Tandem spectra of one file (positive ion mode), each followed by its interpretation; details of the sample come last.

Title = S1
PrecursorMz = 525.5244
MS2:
265.2517/999 C18H33O+
247.2427/763 C18H31+
283.2628/517 C18H35O2+
181.1564/512
139.1111/404 C9H15O+
81.0691/384 C6H9+
85.1007/371 C6H13+
163.1470/352 C12H19+
149.1335/322
507.5168/320
199.1674/315
135.1175/310 C10H15+
258.2798/303
111.1188/258
240.2688/251
99.1156/249
153.1271/231 C10H17O+
159.0943/221
83.0497/217 C5H7O+
171.1347/187
109.1040/162
143.1050/157
509.4421/157
125.1348/155
83.0859/153 C6H11+
98.9839/145
177.1639/140 C13H21+
284.2629/140
Annotation: Ion formula probably C34H69O3+. This scan alone may not settle the call. Elutes at 539 s.

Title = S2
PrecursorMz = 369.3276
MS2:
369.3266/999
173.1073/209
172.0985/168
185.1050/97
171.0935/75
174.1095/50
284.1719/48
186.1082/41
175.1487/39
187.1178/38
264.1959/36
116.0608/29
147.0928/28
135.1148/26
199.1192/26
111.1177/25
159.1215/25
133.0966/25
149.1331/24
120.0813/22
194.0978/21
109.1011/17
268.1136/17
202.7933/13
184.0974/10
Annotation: Ion formula probably C25H41N2+. This scan alone may not settle the call. Elutes at 536 s.

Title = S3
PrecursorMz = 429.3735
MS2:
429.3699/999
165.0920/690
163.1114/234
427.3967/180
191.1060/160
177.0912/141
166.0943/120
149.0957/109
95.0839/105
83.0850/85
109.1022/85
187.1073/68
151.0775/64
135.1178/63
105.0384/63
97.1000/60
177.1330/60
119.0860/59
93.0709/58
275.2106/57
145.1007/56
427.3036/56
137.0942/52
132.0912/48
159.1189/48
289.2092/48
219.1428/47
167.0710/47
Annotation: The ion is C29H49O2+. This scan alone may not settle the call. Elutes at 529 s.

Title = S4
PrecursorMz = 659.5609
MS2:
359.2943/999 C24H39O2+
283.2638/819 C18H35O2+
265.2526/296 C18H33O+
149.1321/275 C11H17+
121.1016/260 C9H13+
360.2983/241
135.1166/225 C10H15+
95.0853/160 C7H11+
163.1488/158 C12H19+
81.0695/151 C6H9+
284.2664/146
247.2422/138 C18H31+
341.2859/127
249.1834/112
195.1361/101
323.2763/94
123.1159/92 C9H15+
263.1993/90 C17H27O2+
191.1788/83 C14H23+
177.1622/81
203.1794/80 C15H23+
299.2579/78 C18H35O3+
209.1533/75 C13H21O2+
109.1005/73 C8H13+
245.2269/67 C18H29+
181.1245/65
187.1490/60
189.1637/59 C14H21+
Annotation: Ion C42H75O5+, likely [M+H]+ of C42H74O5; structure open. Likely class: Steroids and steroid derivatives. Elutes at 527 s.

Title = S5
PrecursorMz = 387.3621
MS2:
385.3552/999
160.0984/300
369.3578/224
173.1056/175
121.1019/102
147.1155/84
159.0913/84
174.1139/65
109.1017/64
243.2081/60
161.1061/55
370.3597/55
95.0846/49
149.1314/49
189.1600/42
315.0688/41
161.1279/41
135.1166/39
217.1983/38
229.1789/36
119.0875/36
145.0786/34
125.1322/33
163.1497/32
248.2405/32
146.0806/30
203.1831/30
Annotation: The ion is C27H47O+. This scan alone may not settle the call. Some main peaks are unassigned, so the spectrum may be mixed. Elutes at 539 s.

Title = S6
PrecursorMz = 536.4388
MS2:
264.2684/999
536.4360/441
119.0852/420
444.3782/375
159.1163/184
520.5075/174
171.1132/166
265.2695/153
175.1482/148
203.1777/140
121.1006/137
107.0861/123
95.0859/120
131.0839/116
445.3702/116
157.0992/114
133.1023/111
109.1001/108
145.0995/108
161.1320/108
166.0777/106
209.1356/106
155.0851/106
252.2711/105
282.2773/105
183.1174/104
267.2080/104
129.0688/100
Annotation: By mass alone: 171.1132 C8H15N2O2+, 161.1320 C12H17+, 159.1163 C12H15+, 155.0851 C12H11+, 121.1006 C9H13+, 119.0852 C9H11+, 95.0859 C7H11+. Elutes at 529 s.

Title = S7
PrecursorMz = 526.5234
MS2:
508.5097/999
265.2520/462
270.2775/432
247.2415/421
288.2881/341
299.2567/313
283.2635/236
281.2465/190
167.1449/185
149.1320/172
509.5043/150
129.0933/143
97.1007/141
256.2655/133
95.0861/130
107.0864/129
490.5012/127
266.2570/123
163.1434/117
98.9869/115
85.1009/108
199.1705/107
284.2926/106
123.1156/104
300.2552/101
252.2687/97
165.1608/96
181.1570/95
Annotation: Neutral losses: 2 H2O to 490.5012. By mass alone: 163.1434 C7H19N2O2+, 149.1320 C11H17+, 97.1007 C7H13+, 85.1009 C6H13+. Elutes at 530 s.

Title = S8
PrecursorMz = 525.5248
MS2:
265.2519/999 C18H33O+
283.2604/759
247.2410/490 C18H31+
135.1164/290 C10H15+
95.0852/263 C7H11+
81.0695/262 C6H9+
266.2589/262
139.1130/260
97.1011/254 C7H13+
98.9844/248
85.1007/247 C6H13+
213.1846/237 C13H25O2+
195.1767/233
185.1525/218 C11H21O2+
508.5139/214
121.1028/208
227.1987/205
507.5053/204
99.1158/202 C7H15+
199.1703/192
270.2820/192
153.1287/178
181.1587/177 C12H21O+
83.0872/159
209.1895/154 C14H25O+
109.1020/143 C8H13+
171.1345/140
299.2556/135
Annotation: Ion formula probably C34H69O3+. This scan alone may not settle the call. Elutes at 532 s.

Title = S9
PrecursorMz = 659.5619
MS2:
359.2943/999 C24H39O2+
283.2613/610
265.2510/283
135.1170/258 C10H15+
149.1313/185 C11H17+
284.2658/181
341.2828/179 C24H37O+
360.2957/168
109.1017/156 C8H13+
81.0701/155 C6H9+
299.2585/152 C18H35O3+
247.2414/123 C18H31+
249.1872/122
163.1481/118 C12H19+
195.1408/118
95.0849/101 C7H11+
177.1658/94
121.0997/90
161.1324/84 C12H17+
181.1211/83 C11H17O2+
83.0867/82
263.2012/77 C17H27O2+
169.1213/76 C10H17O2+
151.1496/67
107.0842/64
209.1526/58 C13H21O2+
266.2589/58
151.1120/55 C10H15O+
Annotation: Ion C42H75O5+, likely [M+H]+ of C42H74O5; structure open. Likely class: Steroids and steroid derivatives. Elutes at 528 s.

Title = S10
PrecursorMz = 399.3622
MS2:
399.3621/999 C28H47O+ precursor
109.0643/277 C7H9O+
97.0642/176 C6H9O+
397.3458/40
381.3510/39 C28H45+
123.0798/34 C8H11O+
81.0692/34 C6H9+
159.1142/31
133.1020/26
83.0494/25 C5H7O+
97.1025/25
95.0867/24
105.0681/22
121.1027/19
397.3789/19
213.1665/18
255.2093/17
83.0870/17
273.2278/17
214.1647/17
163.1150/16
109.1035/16
149.1314/15 C11H17+
85.1000/15
382.3575/14
189.1583/14
187.1494/14
123.1190/13
Annotation: [M+H]+ of C28H46O; best candidate, uncertain: campest-4-en-3-one, CC(C)C(C)CCC(C)C1CCC2C3CCC4=CC(=O)CCC4(C)C3CCC12C. Likely class: Steroids and steroid derivatives. Elutes at 536 s.
Possible structures for C28H46O [M+H]+ (probability): campest-4-en-3-one, CC(C)C(C)CCC(C)C1CCC2C3CCC4=CC(=O)CCC4(C)C3CCC12C 67%; CCC(C)CCCC(C)C1CCC2C3CCC4=CC(=O)CCC4(C)C3CCC12C 3%; none of these 30%

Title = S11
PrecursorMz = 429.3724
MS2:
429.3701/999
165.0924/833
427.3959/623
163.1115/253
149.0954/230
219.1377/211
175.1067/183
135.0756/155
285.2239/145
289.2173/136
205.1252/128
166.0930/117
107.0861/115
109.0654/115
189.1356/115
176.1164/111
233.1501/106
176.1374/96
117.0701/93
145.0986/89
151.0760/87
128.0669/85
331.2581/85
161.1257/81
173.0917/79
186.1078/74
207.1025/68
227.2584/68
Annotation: Ion formula probably C29H49O2+. Elutes at 527 s.

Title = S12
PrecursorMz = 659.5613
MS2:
283.2619/999 C18H35O2+
359.2945/998 C24H39O2+
299.2586/573 C18H35O3+
135.1156/466
149.1317/328 C11H17+
121.1005/254 C9H13+
265.2522/211 C18H33O+
177.1652/187
95.0864/187
284.2650/167
163.1477/154 C12H19+
195.1387/153 C12H19O2+
360.2978/138
107.0873/136
123.1162/131 C9H15+
249.1855/131 C16H25O2+
151.1473/129 C11H19+
341.2845/127 C24H37O+
300.2645/120
109.1011/99 C8H13+
203.1787/91 C15H23+
209.1576/91
209.1903/90 C14H25O+
125.0958/87 C8H13O+
223.1698/86 C14H23O2+
185.1573/85
264.2656/75
97.1001/72 C7H13+
Annotation: Ion C42H75O5+, likely [M+H]+ of C42H74O5; structure open. Likely class: Steroids and steroid derivatives. Elutes at 529 s.

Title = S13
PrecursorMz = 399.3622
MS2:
399.3622/999 C28H47O+ precursor
109.0647/233 C7H9O+
97.0654/197 C6H9O+
381.3499/48 C28H45+
81.0705/31 C6H9+
83.0497/25 C5H7O+
123.0804/24 C8H11O+
95.0861/23 C7H11+
98.0681/22
133.1022/18
397.3824/18
110.0670/17
79.0549/16 C6H7+
177.1294/16
173.1331/15 C13H17+
135.1154/15
119.0865/14
382.3605/14
109.1039/11
397.4174/11
121.0657/10
163.1471/10 C12H19+
83.0841/9
147.1171/9
233.2272/8
97.1035/8
91.0538/8
123.1177/8
Annotation: [M+H]+ of C28H46O; best candidate, uncertain: campest-4-en-3-one, CC(C)C(C)CCC(C)C1CCC2C3CCC4=CC(=O)CCC4(C)C3CCC12C. Likely class: Steroids and steroid derivatives. Elutes at 538 s.
Possible structures for C28H46O [M+H]+ (probability): campest-4-en-3-one, CC(C)C(C)CCC(C)C1CCC2C3CCC4=CC(=O)CCC4(C)C3CCC12C 67%; CCC(C)CCCC(C)C1CCC2C3CCC4=CC(=O)CCC4(C)C3CCC12C 3%; none of these 30%

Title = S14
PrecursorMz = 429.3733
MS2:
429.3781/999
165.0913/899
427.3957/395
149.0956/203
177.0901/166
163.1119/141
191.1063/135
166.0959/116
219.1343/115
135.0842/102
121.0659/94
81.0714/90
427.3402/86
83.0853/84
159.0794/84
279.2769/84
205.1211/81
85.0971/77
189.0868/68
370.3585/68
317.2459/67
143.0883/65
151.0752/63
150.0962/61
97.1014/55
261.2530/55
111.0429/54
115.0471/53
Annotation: By mass alone: 165.0913 C10H13O2+, 163.1119 C11H15O+, 149.0956 C10H13O+, 97.1014 C7H13+, 83.0853 C6H11+. Elutes at 528 s.

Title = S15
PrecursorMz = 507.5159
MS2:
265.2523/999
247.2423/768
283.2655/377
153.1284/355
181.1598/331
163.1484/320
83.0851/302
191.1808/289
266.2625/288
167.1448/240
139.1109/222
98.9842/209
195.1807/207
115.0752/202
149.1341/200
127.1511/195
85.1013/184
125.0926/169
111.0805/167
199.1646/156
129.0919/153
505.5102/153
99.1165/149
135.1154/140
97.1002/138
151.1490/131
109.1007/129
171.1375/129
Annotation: By mass alone: 171.1375 C10H19O2+, 163.1484 C12H19+, 115.0752 C6H11O2+, 111.0805 C7H11O+, 109.1007 C8H13+, 99.1165 C7H15+, 85.1013 C6H13+, 83.0851 C6H11+. Elutes at 532 s.

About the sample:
Sample origin: Homo sapiens
Mass spectrometer: maXis
Sample: material: feces (swab extract); extract: 90% ethanol
Dataset: AMG 500 09202016
